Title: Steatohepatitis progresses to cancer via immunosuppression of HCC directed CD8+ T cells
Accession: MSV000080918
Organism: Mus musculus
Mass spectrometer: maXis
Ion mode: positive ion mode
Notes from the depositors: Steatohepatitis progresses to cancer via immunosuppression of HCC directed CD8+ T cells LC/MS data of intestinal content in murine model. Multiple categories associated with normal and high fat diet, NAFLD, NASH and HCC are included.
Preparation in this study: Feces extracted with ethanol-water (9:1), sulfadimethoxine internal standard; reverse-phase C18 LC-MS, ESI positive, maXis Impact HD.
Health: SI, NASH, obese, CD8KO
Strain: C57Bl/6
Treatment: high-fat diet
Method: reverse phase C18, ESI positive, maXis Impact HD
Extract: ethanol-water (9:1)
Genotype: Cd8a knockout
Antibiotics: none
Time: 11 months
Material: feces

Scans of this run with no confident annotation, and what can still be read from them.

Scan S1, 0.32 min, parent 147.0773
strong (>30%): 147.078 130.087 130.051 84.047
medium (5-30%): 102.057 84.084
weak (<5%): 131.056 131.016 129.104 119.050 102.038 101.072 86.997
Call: Mass differences fit NH3 to 130.051, CH3NO to 102.057. Fragments with one fitting formula: 130.051 C5H8NO3+.

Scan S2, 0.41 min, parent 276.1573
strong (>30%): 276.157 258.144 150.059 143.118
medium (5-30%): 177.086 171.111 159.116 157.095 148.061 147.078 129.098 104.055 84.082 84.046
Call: Fragments with one fitting formula: 143.118 C7H15N2O+, 84.082 C5H10N+.

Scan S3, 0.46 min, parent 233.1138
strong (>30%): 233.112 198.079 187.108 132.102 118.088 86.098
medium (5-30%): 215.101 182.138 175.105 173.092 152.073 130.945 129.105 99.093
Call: Composition C9H17N2O5+; not identified further.

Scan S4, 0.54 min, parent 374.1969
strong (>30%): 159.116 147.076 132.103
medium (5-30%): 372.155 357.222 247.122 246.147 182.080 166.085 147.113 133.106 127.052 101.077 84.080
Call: Best ion formula, uncertain: C21H28NO5+. Some main peaks are unassigned, so the spectrum may be mixed.

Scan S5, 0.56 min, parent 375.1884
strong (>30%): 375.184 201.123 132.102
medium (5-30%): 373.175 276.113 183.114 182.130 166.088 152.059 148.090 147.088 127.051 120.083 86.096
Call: Fragments with one fitting formula: 127.051 C5H7N2O2+, 86.096 C5H12N+.

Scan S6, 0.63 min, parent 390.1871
strong (>30%): 259.092 [C10H15N2O6+] 132.103 [C6H14NO2+]
medium (5-30%): 388.258 373.171 354.189 242.122 215.141 [C10H19N2O3+] 183.083 182.067 [C5H12NO6+] 166.089 148.061 [C5H10NO4+] 136.082 130.086 [C6H12NO2+] 101.075
Call: Best ion formula, uncertain: C16H28N3O8+. (p = 0.53).
Possible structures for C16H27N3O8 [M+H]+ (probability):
  Glu-Glu-Leu, CC(C)CC(NC(=O)C(CCC(=O)O)NC(=O)C(N)CCC(=O)O)C(=O)O 18%
  Glu-Glu-Ile, CCC(C)C(NC(=O)C(CCC(=O)O)NC(=O)C(N)CCC(=O)O)C(=O)O 8%
  none of these 74%

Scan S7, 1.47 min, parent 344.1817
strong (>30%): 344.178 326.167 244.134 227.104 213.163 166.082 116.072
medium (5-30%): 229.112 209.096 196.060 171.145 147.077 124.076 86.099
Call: Fragments with one fitting formula: 147.077 C5H11N2O3+, 124.076 C7H10NO+.

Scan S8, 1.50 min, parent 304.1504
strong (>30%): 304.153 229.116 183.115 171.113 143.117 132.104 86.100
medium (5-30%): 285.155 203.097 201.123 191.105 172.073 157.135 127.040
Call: Best ion formula, uncertain: C12H22N3O6+.

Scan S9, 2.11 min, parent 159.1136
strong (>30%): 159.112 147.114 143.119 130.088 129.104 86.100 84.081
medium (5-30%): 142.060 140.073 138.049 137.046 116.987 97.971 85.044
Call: Best ion formula, uncertain: C7H15N2O2+. May be an in-source fragment.

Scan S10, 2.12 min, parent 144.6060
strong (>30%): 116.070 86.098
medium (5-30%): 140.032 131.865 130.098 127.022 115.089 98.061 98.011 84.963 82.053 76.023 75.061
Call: No confident match or formula.

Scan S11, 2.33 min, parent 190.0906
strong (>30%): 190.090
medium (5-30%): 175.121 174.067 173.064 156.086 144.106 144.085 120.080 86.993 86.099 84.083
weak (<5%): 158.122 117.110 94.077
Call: Best ion formula, uncertain: C8H16NO2S+. This spectrum alone may not be enough to confirm it.

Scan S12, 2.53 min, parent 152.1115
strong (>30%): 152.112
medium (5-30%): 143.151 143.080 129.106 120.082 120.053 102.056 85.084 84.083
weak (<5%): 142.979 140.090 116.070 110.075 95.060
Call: No confident match or formula.

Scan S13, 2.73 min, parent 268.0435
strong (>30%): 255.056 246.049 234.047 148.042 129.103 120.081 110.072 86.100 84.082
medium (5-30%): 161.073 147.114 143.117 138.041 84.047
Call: Not annotated.

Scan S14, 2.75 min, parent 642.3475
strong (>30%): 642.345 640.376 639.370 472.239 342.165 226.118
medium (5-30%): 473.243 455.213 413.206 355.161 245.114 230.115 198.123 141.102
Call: Not annotated.

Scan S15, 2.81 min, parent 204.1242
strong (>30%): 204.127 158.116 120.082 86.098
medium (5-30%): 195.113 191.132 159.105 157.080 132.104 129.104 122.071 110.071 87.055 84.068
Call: Best ion formula, uncertain: C9H18NO4+. This scan alone may not settle the call.
